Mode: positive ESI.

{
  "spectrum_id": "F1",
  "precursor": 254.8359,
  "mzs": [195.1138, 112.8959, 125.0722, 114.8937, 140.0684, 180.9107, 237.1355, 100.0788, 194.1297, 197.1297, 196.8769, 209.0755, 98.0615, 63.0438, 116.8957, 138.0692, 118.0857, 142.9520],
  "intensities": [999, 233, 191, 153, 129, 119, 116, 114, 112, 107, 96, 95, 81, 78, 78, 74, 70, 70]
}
No formula scored well. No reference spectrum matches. RT 17 s.

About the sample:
Organism listed for the study: Homo sapiens
Mass spectrometer: maXis
Preparation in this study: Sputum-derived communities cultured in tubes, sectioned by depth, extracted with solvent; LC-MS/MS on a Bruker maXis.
Material: sputum culture section
Data set: 3D WinCF Tubes
Accession: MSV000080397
